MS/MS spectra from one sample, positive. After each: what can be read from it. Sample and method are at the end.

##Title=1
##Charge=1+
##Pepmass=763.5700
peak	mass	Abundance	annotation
1	81.070	39	C6H9+
2	83.049	18	C5H7O+
3	93.070	23	C7H9+
4	95.086	28	C7H11+
5	105.070	16	C8H9+
6	107.086	25	C8H11+
7	109.102	17	C8H13+
8	111.080	17	C7H11O+
9	121.101	19
10	133.101	25
11	135.116	18	C10H15+
12	151.112	20	C10H15O+
13	184.074	100	C5H15NO4P+
14	763.565	34
Interpretation: Best ion formula, uncertain: C44H80N2O6P+. A better scan would help confirm this. tR 403 s.

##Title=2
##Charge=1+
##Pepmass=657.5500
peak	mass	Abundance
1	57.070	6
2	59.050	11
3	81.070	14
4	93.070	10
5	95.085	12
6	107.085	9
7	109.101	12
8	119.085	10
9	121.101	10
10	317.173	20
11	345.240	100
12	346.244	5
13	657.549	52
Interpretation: Low-mass fragments fit 119.085 C9H11+, 109.101 C8H13+, 107.085 C8H11+, 95.085 C7H11+, 93.070 C7H9+, 81.070 C6H9+, 59.050 C3H7O+, 57.070 C4H9+. No formula scored well. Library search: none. tR 403 s.

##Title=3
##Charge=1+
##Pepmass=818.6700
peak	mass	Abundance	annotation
1	59.050	38	C3H7O+
2	60.045	81	C2H6NO+
3	69.070	26	C5H9+
4	73.029	27	C3H5O2+
5	81.070	42	C6H9+
6	93.070	37	C7H9+
7	95.086	36	C7H11+
8	105.070	25	C8H9+
9	121.101	29
10	135.117	24	C10H15+
11	151.112	27	C10H15O+
12	264.269	40	C18H34N+
13	282.279	100	C18H36NO+
14	638.610	92	C40H80NO4+
Interpretation: Best ion formula, uncertain: C46H92NO10+. tR 406 s.

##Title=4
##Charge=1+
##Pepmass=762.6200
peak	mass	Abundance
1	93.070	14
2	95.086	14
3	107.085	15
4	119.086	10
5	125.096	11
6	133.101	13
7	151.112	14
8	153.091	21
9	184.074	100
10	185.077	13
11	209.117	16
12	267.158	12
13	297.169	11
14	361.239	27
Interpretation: Low-mass fragments fit 119.086 C9H11+, 107.085 C8H11+, 95.086 C7H11+, 93.070 C7H9+. No formula scored well. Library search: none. tR 408 s.

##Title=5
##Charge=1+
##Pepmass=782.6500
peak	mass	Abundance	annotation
1	59.050	24	C3H7O+
2	69.070	11	C5H9+
3	81.070	19	C6H9+
4	87.044	29	C4H7O2+
5	93.070	14	C7H9+
6	95.086	26	C7H11+
7	107.086	10	C8H11+
8	109.101	11	C8H13+
9	111.081	13	C7H11O+
10	119.086	10	C9H11+
11	125.096	10
12	135.117	10	C10H15+
13	184.073	14	C9H12O4+•
14	262.253	100	C18H32N+
Interpretation: A weak lead: HexCer 40:2;O2, C46H87NO8, [M+H]+. tR 409 s.

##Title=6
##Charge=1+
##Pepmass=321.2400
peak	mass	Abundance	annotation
1	71.049	24	C4H7O+
2	81.070	25	C6H9+
3	107.085	32	C8H11+
4	109.065	26	C7H9O+
5	119.086	25	C9H11+
6	125.096	28
7	127.112	46	C8H15O+
8	133.101	38
9	141.091	24	C8H13O2+
10	145.101	25	C11H13+
11	151.112	100	C10H15O+
12	165.128	32	C11H17O+
13	193.159	43	C13H21O+
14	221.153	40
Interpretation: Likely formula C18H34O3 ([M+Na]+, ion C18H34NaO3+). Class: Fatty Acyls. Another ion of the same compound would help confirm this. tR 410 s.

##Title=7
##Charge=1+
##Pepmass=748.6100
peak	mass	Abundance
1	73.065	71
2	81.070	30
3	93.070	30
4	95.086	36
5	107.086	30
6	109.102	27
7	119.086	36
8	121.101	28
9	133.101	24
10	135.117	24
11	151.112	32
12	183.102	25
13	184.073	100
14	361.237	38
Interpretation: Low-mass fragments fit 135.117 C10H15+, 119.086 C9H11+, 109.102 C8H13+, 107.086 C8H11+, 95.086 C7H11+, 93.070 C7H9+, 81.070 C6H9+, 73.065 C4H9O+. No formula scored well. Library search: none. tR 411 s.

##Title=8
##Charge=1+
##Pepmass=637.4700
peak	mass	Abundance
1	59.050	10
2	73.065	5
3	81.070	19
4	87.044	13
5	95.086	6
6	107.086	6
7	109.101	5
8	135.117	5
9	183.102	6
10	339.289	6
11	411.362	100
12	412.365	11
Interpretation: Low-mass fragments fit 135.117 C10H15+, 109.101 C8H13+, 107.086 C8H11+, 95.086 C7H11+, 87.044 C4H7O2+, 81.070 C6H9+, 73.065 C4H9O+, 59.050 C3H7O+. Ranked ion formulas (unconfirmed): C37H65O8+ 0.18. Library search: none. tR 411 s.

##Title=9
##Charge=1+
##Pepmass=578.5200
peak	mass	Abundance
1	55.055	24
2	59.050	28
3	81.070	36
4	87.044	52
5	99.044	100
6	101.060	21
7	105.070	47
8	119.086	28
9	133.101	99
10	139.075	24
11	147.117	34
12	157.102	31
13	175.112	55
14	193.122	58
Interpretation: Low-mass fragments fit 157.102 C12H13+, 147.117 C11H15+, 119.086 C9H11+, 105.070 C8H9+, 101.060 C5H9O2+, 87.044 C4H7O2+, 81.070 C6H9+, 59.050 C3H7O+, 55.055 C4H7+. No formula scored well. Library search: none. tR 413 s.

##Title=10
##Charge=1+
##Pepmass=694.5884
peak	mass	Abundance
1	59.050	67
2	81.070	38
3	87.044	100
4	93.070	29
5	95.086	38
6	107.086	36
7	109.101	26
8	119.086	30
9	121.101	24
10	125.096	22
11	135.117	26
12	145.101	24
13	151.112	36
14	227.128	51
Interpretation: Low-mass fragments fit 145.101 C11H13+, 135.117 C10H15+, 119.086 C9H11+, 109.101 C8H13+, 107.086 C8H11+, 95.086 C7H11+, 93.070 C7H9+, 87.044 C4H7O2+, 81.070 C6H9+, 59.050 C3H7O+. Ranked ion formulas (unconfirmed): C42H81NO4P+ 0.20. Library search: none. tR 416 s.

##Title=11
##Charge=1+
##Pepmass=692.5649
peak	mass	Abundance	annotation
1	59.050	17	C3H7O+
2	81.070	16	C6H9+
3	87.044	21	C4H7O2+
4	95.086	27	C7H11+
5	107.086	12	C8H11+
6	109.101	22	C8H13+
7	121.101	14
8	123.117	15	C9H15+
9	133.101	10
10	135.117	15	C10H15+
11	149.133	15	C11H17+
12	163.112	10	C11H15O+
13	203.180	10	C15H23+
14	227.128	100	C12H19O4+
Interpretation: Likely formula C38H74O9 ([M+NH4]+, ion C38H78NO9+). A better scan would help confirm this. tR 416 s.
Ranked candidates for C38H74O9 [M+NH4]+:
- CCCCCCCCCCCCCC(=O)OCCOCCOCCOCCOCCOCCOC(=O)CCCCCCCCCCC (in silico) (0.18)
- something else (0.82)

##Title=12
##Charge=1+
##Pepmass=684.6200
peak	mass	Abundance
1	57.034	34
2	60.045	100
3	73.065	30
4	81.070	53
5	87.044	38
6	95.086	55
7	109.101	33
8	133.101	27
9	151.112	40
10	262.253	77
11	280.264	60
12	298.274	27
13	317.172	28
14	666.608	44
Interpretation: Neutral losses: H2O to 666.608. Low-mass fragments fit 109.101 C8H13+, 95.086 C7H11+, 87.044 C4H7O2+, 81.070 C6H9+, 73.065 C4H9O+, 60.045 C2H6NO+, 57.034 C3H5O+. No formula scored well. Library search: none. tR 416 s.

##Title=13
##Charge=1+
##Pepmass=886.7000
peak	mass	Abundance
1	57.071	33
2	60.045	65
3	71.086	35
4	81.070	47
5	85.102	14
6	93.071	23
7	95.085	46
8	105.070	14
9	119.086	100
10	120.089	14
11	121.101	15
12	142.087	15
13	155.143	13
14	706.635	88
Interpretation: Neutral losses: C6H12O6 to 706.635. Low-mass fragments fit 155.143 C10H19O+, 142.087 C7H12NO2+, 119.086 C9H11+, 105.070 C8H9+, 95.085 C7H11+, 93.071 C7H9+, 85.102 C6H13+, 81.070 C6H9+, 71.086 C5H11+, 60.045 C2H6NO+, 57.071 C4H9+. No formula scored well. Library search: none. tR 416 s.

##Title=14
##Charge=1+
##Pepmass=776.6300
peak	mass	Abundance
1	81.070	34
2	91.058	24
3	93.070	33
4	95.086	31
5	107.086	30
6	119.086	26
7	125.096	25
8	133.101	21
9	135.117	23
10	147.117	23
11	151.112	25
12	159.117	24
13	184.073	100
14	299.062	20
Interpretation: Low-mass fragments fit 159.117 C12H15+, 151.112 C10H15O+, 147.117 C11H15+, 135.117 C10H15+, 119.086 C9H11+, 107.086 C8H11+, 95.086 C7H11+, 93.070 C7H9+, 81.070 C6H9+. No formula scored well. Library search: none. tR 420 s.

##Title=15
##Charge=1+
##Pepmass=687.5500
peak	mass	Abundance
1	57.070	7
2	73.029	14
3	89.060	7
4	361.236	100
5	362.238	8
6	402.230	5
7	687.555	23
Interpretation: Low-mass fragments fit 89.060 C4H9O2+, 73.029 C3H5O2+, 57.070 C4H9+. Ranked ion formulas (unconfirmed): C38H75N2O8+ 0.18. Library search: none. tR 421 s.

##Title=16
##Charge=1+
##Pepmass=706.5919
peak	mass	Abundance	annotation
1	93.070	43	C7H9+
2	95.086	34	C7H11+
3	107.086	32	C8H11+
4	109.101	33	C8H13+
5	119.086	28	C9H11+
6	151.112	29	C10H15O+
7	153.091	30	C9H13O2+
8	167.107	32	C10H15O2+
9	183.102	40	C10H15O3+
10	195.102	39	C11H15O3+
11	209.117	100	C12H17O3+
12	267.159	51	C15H23O4+
13	292.299	31
14	361.238	32
Interpretation: Best ion formula, uncertain: C41H81NNaO6+. Another ion of the same compound would help confirm this. tR 422 s.

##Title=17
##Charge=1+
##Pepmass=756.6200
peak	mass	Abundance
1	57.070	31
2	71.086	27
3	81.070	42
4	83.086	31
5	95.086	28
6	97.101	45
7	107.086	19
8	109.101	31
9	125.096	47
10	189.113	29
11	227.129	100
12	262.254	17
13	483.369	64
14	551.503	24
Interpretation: Low-mass fragments fit 109.101 C8H13+, 107.086 C8H11+, 97.101 C7H13+, 95.086 C7H11+, 83.086 C6H11+, 81.070 C6H9+, 71.086 C5H11+, 57.070 C4H9+. No formula scored well. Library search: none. tR 425 s.

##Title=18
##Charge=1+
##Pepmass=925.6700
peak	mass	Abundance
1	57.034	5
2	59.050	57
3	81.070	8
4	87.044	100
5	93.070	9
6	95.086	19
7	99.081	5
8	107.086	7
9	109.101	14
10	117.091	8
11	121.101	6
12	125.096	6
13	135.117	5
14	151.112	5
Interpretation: Low-mass fragments fit 151.112 C10H15O+, 135.117 C10H15+, 109.101 C8H13+, 107.086 C8H11+, 95.086 C7H11+, 93.070 C7H9+, 87.044 C4H7O2+, 81.070 C6H9+, 59.050 C3H7O+. No formula scored well. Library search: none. tR 426 s.

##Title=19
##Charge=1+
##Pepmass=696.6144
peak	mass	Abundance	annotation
1	57.070	41	C4H9+
2	59.050	26	C3H7O+
3	60.045	81	C2H6NO+
4	71.086	49	C5H11+
5	81.070	64	C6H9+
6	87.044	30	C4H7O2+
7	93.070	22	C7H9+
8	95.086	41	C7H11+
9	119.086	25	C9H11+
10	142.086	27	C7H12NO2+
11	155.143	23	C10H19O+
12	276.232	24	C18H30NO+
13	526.447	22	C31H60NO5+
14	678.604	100	C42H80NO5+ (H2O lost)
Interpretation: Best ion formula, uncertain: C42H82NO6+. A better scan would help confirm this. tR 428 s.

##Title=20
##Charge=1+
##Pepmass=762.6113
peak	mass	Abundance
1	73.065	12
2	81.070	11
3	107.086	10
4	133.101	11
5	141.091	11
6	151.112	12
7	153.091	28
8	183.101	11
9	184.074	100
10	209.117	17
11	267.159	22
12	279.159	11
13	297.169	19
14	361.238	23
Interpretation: Low-mass fragments fit 107.086 C8H11+, 81.070 C6H9+, 73.065 C4H9O+. No formula scored well. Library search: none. tR 429 s.

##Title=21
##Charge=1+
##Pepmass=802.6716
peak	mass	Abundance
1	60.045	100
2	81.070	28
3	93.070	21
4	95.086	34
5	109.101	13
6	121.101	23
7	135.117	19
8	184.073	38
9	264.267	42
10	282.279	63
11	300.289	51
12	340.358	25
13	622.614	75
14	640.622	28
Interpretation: Neutral losses: C6H10O5 to 640.622. Low-mass fragments fit 135.117 C10H15+, 109.101 C8H13+, 95.086 C7H11+, 93.070 C7H9+, 81.070 C6H9+, 60.045 C2H6NO+. No formula scored well. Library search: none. tR 429 s.

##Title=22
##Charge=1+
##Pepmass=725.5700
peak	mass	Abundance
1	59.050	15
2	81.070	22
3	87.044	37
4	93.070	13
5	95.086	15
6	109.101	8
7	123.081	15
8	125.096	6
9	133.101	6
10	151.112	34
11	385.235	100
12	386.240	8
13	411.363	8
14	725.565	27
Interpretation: Low-mass fragments fit 151.112 C10H15O+, 109.101 C8H13+, 95.086 C7H11+, 93.070 C7H9+, 87.044 C4H7O2+, 81.070 C6H9+, 59.050 C3H7O+. No formula scored well. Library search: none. tR 435 s.

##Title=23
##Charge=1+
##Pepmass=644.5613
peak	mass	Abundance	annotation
1	81.070	28	C6H9+
2	95.085	30	C7H11+
3	105.070	62	C8H9+
4	107.086	35	C8H11+
5	119.086	69	C9H11+
6	121.101	48
7	145.101	28	C11H13+
8	147.117	100	C11H15+
9	225.164	26	C17H21+
10	227.128	30	C12H19O4+
11	261.185	54	C17H25O2+
12	309.277	30
13	311.295	41	C20H39O2+
14	317.173	27
Interpretation: Best ion formula, uncertain: C41H74NO4+. tR 437 s.

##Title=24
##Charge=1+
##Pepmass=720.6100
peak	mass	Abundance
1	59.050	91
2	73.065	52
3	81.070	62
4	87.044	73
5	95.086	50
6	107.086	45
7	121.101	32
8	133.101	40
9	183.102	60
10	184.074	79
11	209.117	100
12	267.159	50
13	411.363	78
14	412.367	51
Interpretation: Low-mass fragments fit 107.086 C8H11+, 95.086 C7H11+, 87.044 C4H7O2+, 81.070 C6H9+, 73.065 C4H9O+, 59.050 C3H7O+. No formula scored well. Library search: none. tR 438 s.

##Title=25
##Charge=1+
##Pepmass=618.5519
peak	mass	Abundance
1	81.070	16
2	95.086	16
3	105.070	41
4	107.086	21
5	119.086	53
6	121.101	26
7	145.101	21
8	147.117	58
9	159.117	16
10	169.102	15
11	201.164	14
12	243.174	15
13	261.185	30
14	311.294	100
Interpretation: Low-mass fragments fit 169.102 C13H13+, 159.117 C12H15+, 147.117 C11H15+, 145.101 C11H13+, 119.086 C9H11+, 107.086 C8H11+, 105.070 C8H9+, 95.086 C7H11+, 81.070 C6H9+. No formula scored well. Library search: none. tR 440 s.

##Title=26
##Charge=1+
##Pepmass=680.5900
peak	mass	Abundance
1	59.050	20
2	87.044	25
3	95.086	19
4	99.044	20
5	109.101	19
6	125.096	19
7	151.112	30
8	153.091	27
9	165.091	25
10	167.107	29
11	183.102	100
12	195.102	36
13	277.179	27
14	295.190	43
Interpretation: Low-mass fragments fit 151.112 C10H15O+, 109.101 C8H13+, 99.044 C5H7O2+, 95.086 C7H11+, 87.044 C4H7O2+, 59.050 C3H7O+. No formula scored well. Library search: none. tR 442 s.

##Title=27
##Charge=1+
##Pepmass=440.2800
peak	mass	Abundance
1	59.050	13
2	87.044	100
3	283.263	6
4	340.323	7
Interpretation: Ranked ion formulas (unconfirmed): C27H38NO4+ 0.87. Top candidate: [M+H]+ of C27H37NO4. If C27H38NO4+: fragment formulas: 87.044 C4H7O2+, 59.050 C3H7O+. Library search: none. tR 443 s.

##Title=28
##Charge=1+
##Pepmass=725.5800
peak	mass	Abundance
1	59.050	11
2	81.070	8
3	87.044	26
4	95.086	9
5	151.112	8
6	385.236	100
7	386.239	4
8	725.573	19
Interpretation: Low-mass fragments fit 95.086 C7H11+, 87.044 C4H7O2+, 81.070 C6H9+, 59.050 C3H7O+. No formula scored well. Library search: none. tR 446 s.

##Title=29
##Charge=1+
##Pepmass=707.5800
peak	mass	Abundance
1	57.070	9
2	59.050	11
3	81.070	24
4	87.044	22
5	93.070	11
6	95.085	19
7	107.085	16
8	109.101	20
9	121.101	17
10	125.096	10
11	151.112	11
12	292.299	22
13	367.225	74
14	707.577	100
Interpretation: Low-mass fragments fit 109.101 C8H13+, 107.085 C8H11+, 95.085 C7H11+, 93.070 C7H9+, 87.044 C4H7O2+, 81.070 C6H9+, 59.050 C3H7O+, 57.070 C4H9+. Ranked ion formulas (unconfirmed): C38H79N2O9+ 0.13. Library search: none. tR 448 s.

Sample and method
Source: Homo sapiens
Acquired on: Q Exactive
Run details: clinical group: healthy; method: C18 positive ESI, Q Exactive; material: arm skin; extract: ethanol-water (9:1)
Project: Amerindians UrbanizationGradient
